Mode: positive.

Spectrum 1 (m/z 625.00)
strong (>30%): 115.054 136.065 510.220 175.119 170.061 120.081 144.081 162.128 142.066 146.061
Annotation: Reads as inorganic or metal-containing ion. A better scan would help confirm this. (p = 0.78). RT 2.6 min.

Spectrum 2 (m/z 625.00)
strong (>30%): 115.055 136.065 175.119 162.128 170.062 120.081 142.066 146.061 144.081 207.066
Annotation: Reads as inorganic or metal-containing ion. A better scan would help confirm this. (p = 0.78). RT 2.6 min.

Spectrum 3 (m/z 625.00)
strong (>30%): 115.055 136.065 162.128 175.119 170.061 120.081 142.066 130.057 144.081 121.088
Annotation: Reads as inorganic or metal-containing ion. A better scan would help confirm this. (p = 0.78). RT 2.7 min.

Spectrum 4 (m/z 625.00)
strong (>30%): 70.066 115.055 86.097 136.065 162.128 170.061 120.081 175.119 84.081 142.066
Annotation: Reads as inorganic or metal-containing ion. A better scan would help confirm this. (p = 0.78). RT 2.7 min.

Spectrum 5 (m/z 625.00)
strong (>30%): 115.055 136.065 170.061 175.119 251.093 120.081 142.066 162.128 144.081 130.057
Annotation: Reads as inorganic or metal-containing ion. A better scan would help confirm this. (p = 0.78). RT 2.7 min.

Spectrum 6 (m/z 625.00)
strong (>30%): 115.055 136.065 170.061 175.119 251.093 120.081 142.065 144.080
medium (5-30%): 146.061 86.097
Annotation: Reads as inorganic or metal-containing ion. A better scan would help confirm this. (p = 0.78). RT 2.7 min.

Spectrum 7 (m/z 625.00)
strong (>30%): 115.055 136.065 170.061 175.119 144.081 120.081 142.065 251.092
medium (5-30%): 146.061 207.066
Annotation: Reads as inorganic or metal-containing ion. A better scan would help confirm this. (p = 0.78). RT 2.7 min.

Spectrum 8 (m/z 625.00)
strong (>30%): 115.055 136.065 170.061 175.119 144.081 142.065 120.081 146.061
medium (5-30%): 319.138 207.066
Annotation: Reads as inorganic or metal-containing ion. A better scan would help confirm this. (p = 0.78). RT 2.7 min.

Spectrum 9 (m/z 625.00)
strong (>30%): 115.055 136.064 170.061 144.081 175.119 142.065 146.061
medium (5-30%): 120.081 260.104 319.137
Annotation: Reads as inorganic or metal-containing ion. A better scan would help confirm this. (p = 0.78). RT 2.7 min.

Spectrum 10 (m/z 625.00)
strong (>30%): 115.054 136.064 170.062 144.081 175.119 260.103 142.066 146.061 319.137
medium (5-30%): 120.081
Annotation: Reads as inorganic or metal-containing ion. A better scan would help confirm this. (p = 0.78). RT 2.7 min.

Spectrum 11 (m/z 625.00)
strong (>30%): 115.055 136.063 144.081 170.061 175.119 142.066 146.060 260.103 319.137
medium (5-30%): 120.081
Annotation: Reads as inorganic or metal-containing ion. A better scan would help confirm this. (p = 0.78). RT 2.7 min.

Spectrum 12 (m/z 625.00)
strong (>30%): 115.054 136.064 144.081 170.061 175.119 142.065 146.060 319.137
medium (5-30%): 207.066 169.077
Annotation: Reads as inorganic or metal-containing ion. A better scan would help confirm this. (p = 0.78). RT 2.7 min.

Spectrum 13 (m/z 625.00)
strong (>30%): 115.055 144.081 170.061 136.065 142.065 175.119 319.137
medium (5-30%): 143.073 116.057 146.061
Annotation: Reads as inorganic or metal-containing ion. A better scan would help confirm this. (p = 0.78). RT 2.7 min.

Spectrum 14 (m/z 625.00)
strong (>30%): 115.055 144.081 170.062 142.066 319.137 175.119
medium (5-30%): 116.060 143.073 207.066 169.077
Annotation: Reads as inorganic or metal-containing ion. A better scan would help confirm this. (p = 0.78). RT 2.7 min.

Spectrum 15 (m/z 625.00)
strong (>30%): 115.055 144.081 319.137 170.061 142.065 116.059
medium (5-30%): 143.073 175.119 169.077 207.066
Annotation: Reads as inorganic or metal-containing ion. A better scan would help confirm this. (p = 0.78). RT 2.7 min.

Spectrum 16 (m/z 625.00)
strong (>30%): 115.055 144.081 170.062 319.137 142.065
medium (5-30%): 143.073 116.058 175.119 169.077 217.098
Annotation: Reads as inorganic or metal-containing ion. A better scan would help confirm this. (p = 0.78). RT 2.7 min.

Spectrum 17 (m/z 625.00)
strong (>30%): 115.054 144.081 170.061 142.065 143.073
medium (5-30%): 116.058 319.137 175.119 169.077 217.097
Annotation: Reads as inorganic or metal-containing ion. A better scan would help confirm this. (p = 0.78). RT 2.7 min.

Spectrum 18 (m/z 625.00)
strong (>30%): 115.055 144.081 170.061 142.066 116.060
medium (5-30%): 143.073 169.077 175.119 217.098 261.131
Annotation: Reads as inorganic or metal-containing ion. A better scan would help confirm this. (p = 0.78). RT 2.7 min.

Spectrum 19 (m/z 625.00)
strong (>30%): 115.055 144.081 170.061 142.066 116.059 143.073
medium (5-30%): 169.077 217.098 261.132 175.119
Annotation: Reads as inorganic or metal-containing ion. A better scan would help confirm this. (p = 0.78). RT 2.7 min.

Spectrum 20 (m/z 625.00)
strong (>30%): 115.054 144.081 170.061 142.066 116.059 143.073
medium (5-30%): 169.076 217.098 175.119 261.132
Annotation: Reads as inorganic or metal-containing ion. A better scan would help confirm this. (p = 0.78). RT 2.7 min.

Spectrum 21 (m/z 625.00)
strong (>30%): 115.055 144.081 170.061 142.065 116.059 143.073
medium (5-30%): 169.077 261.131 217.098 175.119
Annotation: Reads as inorganic or metal-containing ion. A better scan would help confirm this. (p = 0.78). RT 2.8 min.

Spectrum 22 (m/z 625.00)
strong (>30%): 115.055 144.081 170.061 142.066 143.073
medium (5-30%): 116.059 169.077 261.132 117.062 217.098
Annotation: Reads as inorganic or metal-containing ion. A better scan would help confirm this. (p = 0.78). RT 2.8 min.

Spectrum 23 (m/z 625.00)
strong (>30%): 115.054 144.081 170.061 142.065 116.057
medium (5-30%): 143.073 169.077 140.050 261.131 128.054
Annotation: Reads as inorganic or metal-containing ion. A better scan would help confirm this. (p = 0.78). RT 2.8 min.

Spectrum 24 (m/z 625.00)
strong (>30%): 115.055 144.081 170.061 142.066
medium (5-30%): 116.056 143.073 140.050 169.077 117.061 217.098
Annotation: Reads as inorganic or metal-containing ion. A better scan would help confirm this. (p = 0.78). RT 2.8 min.

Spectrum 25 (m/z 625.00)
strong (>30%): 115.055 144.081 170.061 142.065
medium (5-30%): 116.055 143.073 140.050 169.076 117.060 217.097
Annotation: Reads as inorganic or metal-containing ion. A better scan would help confirm this. (p = 0.78). RT 2.8 min.

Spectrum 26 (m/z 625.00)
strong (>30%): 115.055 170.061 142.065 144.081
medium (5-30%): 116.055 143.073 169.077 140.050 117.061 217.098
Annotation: Reads as inorganic or metal-containing ion. A better scan would help confirm this. (p = 0.78). RT 2.8 min.

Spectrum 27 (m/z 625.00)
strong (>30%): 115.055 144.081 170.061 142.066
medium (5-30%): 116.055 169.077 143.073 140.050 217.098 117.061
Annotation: Reads as inorganic or metal-containing ion. A better scan would help confirm this. (p = 0.78). RT 2.8 min.

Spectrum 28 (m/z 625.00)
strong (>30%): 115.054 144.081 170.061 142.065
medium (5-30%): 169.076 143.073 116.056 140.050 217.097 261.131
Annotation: Reads as inorganic or metal-containing ion. A better scan would help confirm this. (p = 0.78). RT 2.8 min.

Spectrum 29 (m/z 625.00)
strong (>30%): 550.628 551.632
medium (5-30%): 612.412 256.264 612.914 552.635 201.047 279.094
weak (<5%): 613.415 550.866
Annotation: Reads as siloxane background ion. A better scan would help confirm this. (p = 0.93). RT 12.4 min.

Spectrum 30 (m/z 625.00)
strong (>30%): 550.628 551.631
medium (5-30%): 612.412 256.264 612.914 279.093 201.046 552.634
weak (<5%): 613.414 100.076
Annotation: Reads as siloxane background ion. A better scan would help confirm this. (p = 0.93). RT 12.5 min.

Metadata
Source given for the study: cover crops
Method: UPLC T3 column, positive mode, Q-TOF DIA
Material: root exudate
Setting: hydroponic
Project: CoverCrop RootExudates LCMS/MS DIA
Tags: cover crops, root exudates
MassIVE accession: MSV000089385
